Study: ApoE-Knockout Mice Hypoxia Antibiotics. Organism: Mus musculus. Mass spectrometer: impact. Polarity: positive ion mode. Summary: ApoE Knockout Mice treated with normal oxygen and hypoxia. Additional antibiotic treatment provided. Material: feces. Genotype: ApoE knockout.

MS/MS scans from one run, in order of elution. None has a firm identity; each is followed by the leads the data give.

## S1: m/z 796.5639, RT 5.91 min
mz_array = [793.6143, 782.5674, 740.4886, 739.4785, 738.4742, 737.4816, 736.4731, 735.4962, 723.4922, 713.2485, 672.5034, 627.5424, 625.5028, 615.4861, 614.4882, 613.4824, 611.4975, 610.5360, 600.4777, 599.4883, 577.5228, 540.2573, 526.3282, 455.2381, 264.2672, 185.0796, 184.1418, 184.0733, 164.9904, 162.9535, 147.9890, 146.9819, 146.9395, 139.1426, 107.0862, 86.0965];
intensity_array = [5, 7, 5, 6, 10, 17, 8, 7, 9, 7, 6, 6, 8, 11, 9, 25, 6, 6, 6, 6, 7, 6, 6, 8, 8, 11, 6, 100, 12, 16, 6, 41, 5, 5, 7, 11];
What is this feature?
A weak lead: PC O-40:9, C48H80NO7P, [M+H-H2O]+.

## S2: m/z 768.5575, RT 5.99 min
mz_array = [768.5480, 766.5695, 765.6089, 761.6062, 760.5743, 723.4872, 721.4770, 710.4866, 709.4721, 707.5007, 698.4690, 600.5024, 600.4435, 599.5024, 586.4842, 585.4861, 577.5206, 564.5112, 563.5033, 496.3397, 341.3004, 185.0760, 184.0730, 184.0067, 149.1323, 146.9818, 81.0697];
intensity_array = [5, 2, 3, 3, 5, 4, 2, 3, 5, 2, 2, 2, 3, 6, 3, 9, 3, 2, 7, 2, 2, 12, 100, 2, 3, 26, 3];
ann = ["precursor", "", "", "", "", "", "", "", "", "", "", "", "", "C39H67O4+", "", "C38H65O4+", "", "", "C36H67O4+", "", "", "", "C5H15NO4P+", "", "", "", ""]
Which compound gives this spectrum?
Best ion formula, uncertain: C43H79NO8P+.

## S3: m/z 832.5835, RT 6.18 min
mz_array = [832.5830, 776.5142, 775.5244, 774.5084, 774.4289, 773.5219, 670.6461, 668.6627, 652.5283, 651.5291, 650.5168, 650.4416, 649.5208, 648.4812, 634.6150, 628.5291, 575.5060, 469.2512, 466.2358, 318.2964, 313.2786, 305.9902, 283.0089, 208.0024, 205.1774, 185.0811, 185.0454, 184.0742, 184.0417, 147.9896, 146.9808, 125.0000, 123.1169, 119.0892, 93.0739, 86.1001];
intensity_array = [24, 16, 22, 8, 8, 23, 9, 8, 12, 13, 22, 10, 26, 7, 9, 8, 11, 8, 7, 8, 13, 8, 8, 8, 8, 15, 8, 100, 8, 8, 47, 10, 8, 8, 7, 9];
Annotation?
Best ion formula, uncertain: C48H83NO8P+.

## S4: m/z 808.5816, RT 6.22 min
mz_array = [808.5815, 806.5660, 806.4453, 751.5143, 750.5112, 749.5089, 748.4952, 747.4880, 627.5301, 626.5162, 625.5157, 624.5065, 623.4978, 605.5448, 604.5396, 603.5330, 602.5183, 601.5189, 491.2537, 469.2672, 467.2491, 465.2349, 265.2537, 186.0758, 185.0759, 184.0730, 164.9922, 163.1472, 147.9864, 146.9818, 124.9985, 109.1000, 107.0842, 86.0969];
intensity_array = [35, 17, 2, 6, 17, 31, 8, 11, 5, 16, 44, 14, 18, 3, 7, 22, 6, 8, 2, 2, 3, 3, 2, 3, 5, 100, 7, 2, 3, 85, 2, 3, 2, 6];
ann = ["precursor", "", "", "", "", "C41H75NaO8P+ (C3H9N lost)", "", "", "C39H72NaO4+", "", "", "C35H72NNaO4P+", "", "", "", "", "", "C39H69O4+", "", "", "", "", "", "", "", "", "C2H7NaO5P+", "", "", "C2H5NaO4P+", "", "", "", "C5H12N+"]
What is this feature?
Ion formula C44H84NNaO8P+; adduct and structure open. Likely class: Glycerophospholipids. This scan alone may not settle the call.

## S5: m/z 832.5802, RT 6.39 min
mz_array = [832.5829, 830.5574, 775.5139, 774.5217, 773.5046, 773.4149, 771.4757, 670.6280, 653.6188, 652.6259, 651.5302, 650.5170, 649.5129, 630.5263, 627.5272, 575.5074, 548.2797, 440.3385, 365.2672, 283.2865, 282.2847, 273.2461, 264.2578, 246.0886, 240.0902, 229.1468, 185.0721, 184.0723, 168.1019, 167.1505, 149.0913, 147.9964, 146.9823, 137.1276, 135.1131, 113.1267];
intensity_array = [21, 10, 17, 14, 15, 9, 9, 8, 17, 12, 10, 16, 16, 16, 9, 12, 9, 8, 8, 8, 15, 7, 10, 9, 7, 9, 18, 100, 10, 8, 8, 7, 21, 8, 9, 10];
ann = ["precursor", "", "C44H74NO8P+•", "C45H75O8P+•", "", "", "", "", "C45H81O2+", "", "", "", "", "", "", "C40H65NO+•", "", "C25H46NO5+", "C22H37O4+", "", "", "", "", "C10H17NO4P+", "", "", "", "C5H15NO4P+", "C9H14NO2+", "", "", "", "", "", "", ""]
Annotation?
Likely the lipid PC 40:7 (C48H82NO8P, [M+H]+). This scan alone may not settle the call.

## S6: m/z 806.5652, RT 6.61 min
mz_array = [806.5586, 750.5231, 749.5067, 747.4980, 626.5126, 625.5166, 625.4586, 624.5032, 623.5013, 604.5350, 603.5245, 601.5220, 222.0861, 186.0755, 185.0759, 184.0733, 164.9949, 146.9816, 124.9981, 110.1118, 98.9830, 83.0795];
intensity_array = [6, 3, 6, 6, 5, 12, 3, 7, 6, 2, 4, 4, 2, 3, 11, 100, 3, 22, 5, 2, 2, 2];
ann = ["precursor", "", "C43H74O8P+ (C3H7N lost)", "C43H72O8P+ (C3H9N lost)", "", "", "", "", "", "", "", "", "", "", "", "C5H15NO4P+", "", "", "", "", "", ""]
What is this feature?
C46H81NO8P+; most likely C46H80NO8P as [M+H]+. No structure assigned. Likely class: Glycerophospholipids. This scan alone may not settle the call.

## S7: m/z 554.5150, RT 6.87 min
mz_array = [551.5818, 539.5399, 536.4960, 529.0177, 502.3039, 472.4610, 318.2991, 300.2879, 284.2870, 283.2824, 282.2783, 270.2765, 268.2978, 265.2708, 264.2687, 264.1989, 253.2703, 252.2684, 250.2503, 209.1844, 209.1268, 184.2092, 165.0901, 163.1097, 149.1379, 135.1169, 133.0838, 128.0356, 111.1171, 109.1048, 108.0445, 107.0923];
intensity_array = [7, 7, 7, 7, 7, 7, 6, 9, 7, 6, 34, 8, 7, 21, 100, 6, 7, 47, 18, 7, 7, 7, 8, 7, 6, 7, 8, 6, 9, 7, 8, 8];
ann = ["", "", "", "", "", "", "C18H40NO3+", "C18H38NO2+", "", "", "C18H36NO+", "", "", "", "C18H34N+", "", "", "C17H34N+", "", "", "", "", "C10H13O2+", "", "", "C10H15+", "", "", "C8H15+", "", "C6H6NO+", ""]
Identity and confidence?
Likely the lipid Cer 34:1;O3 (C34H67NO4, [M+H]+).

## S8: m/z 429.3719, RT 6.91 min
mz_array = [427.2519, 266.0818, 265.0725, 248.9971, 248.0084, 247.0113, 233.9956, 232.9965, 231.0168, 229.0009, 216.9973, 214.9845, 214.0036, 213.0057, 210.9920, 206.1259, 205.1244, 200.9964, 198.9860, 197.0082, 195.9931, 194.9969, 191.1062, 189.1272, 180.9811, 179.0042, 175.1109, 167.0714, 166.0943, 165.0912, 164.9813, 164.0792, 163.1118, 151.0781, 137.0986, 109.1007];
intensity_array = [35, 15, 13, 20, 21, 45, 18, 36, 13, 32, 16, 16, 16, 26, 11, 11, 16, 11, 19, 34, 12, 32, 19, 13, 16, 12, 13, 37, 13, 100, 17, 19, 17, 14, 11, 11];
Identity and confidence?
Ion formula C29H49O2+; adduct and structure open. Some main peaks are unassigned, so the spectrum may be mixed.

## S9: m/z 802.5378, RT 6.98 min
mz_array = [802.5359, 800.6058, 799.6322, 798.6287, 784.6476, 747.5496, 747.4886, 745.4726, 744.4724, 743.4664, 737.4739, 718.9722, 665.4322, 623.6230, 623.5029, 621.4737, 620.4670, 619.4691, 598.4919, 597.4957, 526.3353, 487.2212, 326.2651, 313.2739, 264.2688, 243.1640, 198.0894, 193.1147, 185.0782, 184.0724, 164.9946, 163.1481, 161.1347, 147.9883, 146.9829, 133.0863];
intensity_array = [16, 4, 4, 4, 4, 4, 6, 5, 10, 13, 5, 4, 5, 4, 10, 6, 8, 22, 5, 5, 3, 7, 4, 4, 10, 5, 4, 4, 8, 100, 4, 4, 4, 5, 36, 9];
ann = ["precursor", "", "", "", "", "", "", "", "", "C43H68O8P+ (C3H9N lost)", "", "", "", "", "", "", "", "", "C35H69NO4P+", "", "", "C27H36O6P+", "", "", "C18H34N+", "", "C6H17NO4P+", "", "", "C5H15NO4P+", "C4H6O5P+", "", "", "", "", ""]
Identity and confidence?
Likely the lipid PC 38:8 (C46H76NO8P, [M+H]+).

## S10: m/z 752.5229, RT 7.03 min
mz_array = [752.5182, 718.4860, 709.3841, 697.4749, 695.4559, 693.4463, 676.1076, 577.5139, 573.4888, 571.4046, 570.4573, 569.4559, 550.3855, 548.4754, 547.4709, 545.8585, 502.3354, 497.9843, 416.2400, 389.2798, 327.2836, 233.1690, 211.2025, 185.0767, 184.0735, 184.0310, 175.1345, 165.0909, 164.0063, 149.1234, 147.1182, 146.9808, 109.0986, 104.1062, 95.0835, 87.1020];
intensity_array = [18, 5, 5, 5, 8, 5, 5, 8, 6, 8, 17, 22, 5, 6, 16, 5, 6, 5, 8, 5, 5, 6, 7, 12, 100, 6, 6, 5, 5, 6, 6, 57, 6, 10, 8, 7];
ann = ["precursor", "", "", "", "", "C39H66O8P+ (C3H9N lost)", "", "", "C37H65O4+", "", "", "", "C28H57NO7P+", "", "C35H63O4+", "", "", "", "C17H39NO8P+", "C21H42O4P+", "", "", "", "", "C5H15NO4P+", "", "", "C10H13O2+", "", "", "", "", "", "C5H14NO+", "", ""]
Which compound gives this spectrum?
Best ion formula, uncertain: C42H75NO8P+.

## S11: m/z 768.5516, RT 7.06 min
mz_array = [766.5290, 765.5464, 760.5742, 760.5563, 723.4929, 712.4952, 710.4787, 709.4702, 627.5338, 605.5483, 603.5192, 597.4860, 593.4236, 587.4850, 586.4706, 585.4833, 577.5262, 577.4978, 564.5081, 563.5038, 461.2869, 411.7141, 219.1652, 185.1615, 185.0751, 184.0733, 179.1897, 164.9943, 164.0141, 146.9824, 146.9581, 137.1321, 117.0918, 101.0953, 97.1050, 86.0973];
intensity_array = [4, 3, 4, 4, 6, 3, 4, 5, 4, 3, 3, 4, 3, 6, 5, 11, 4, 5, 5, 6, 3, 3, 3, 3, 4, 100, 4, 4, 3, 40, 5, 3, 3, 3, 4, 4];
ann = ["", "", "", "", "C41H72O8P+ (C2H7N lost)", "", "", "", "C41H71O4+", "", "", "", "", "", "", "", "", "C40H65O2+", "C32H71NO4P+", "C36H67O4+", "", "", "", "", "", "C5H15NO4P+", "", "C4H6O5P+", "", "", "", "", "", "", "", ""]
What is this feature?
Best ion formula, uncertain: C43H79NO8P+.

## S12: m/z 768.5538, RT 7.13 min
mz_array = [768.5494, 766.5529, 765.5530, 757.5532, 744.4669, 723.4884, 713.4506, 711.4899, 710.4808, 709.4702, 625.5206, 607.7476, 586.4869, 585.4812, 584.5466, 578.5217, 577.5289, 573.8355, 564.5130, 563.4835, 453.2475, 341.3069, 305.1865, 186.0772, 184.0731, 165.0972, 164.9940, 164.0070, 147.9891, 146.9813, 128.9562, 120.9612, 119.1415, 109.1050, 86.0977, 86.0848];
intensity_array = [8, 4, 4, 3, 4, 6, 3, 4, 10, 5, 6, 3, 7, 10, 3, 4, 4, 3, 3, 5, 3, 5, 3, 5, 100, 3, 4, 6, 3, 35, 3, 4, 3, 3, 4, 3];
ann = ["precursor", "", "", "", "", "", "", "", "", "", "C41H69O4+", "", "", "", "", "", "", "", "", "", "", "", "", "", "C5H15NO4P+", "", "", "", "", "", "", "", "", "", "", ""]
Best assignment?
C43H79NO8P+; most likely C43H78NO8P as [M+H]+. No structure assigned. Likely class: Glycerophospholipids.

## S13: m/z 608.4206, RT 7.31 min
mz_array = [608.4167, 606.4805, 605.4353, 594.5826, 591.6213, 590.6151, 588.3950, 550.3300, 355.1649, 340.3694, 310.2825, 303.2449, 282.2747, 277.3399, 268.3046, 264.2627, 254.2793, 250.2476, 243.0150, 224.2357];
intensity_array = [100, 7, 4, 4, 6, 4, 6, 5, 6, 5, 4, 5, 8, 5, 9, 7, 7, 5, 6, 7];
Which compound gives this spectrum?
Best ion formula, uncertain: C36H60NNaO3P+. This ion alone may not settle the call.

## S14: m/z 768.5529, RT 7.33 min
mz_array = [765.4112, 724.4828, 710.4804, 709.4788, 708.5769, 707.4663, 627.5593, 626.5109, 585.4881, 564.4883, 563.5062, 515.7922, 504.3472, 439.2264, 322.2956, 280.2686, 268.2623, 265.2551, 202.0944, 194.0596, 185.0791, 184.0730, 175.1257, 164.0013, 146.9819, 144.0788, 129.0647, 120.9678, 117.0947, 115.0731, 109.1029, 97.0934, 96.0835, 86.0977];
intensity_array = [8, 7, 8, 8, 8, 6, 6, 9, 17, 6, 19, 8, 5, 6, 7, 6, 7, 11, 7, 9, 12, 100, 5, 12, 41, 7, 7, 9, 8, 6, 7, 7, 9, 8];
ann = ["", "", "", "C40H70O8P+ (C3H9N lost)", "", "", "", "", "C38H65O4+", "", "C39H65NO+•", "", "", "", "", "", "C17H34NO+", "", "", "C13H8NO+", "", "C5H15NO4P+", "", "", "", "", "", "C2H2O4P+", "", "", "", "", "", ""]
Identity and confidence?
Best ion formula, uncertain: C43H79NO8P+.

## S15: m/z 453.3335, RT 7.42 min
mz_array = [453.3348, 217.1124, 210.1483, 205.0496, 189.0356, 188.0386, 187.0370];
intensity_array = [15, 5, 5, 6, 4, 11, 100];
ann = ["precursor", "", "", "", "", "", "C9H8NaO3+"]
Identity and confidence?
Best ion formula, uncertain: C28H46NaO3+.
Structure candidates for C28H46O3 [M+Na]+, most likely first: Cc1c(O)cc2c(c1C=O)OC(C)(CCCC(C)CCCC(C)CCCC(C)C)CC2 0.11; Cc1cc(O)c(C=O)c2c1OC(C)(CCCC(C)CCCC(C)CCCC(C)C)CC2 0.10; CC(=O)c1c(O)ccc2c1OC(C)(CCCC(C)CCCC(C)CCCC(C)C)CC2 0.06; CC(=O)c1cc2c(cc1O)OC(C)(CCCC(C)CCCC(C)CCCC(C)C)CC2 0.04; not listed 0.69

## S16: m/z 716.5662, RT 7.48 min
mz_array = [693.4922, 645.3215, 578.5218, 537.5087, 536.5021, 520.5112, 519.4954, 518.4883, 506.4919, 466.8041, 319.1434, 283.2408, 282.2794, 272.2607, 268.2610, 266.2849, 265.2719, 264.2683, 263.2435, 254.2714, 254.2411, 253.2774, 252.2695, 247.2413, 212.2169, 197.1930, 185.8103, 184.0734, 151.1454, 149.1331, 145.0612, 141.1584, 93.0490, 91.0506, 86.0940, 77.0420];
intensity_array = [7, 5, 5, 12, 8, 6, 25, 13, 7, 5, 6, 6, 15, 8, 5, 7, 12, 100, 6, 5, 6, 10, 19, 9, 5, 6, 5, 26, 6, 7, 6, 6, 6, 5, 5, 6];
ann = ["", "", "", "", "C34H66NO3+", "", "", "", "C33H64NO2+", "", "", "C21H31+", "C18H36NO+", "", "", "C18H36N+", "", "C18H34N+", "", "", "", "", "", "C18H31+", "", "", "", "C9H12O4+•", "", "C11H17+", "", "", "", "", "", ""]
What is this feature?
Likely the lipid HexCer 34:1;O3 (C40H77NO9, [M+H]+).
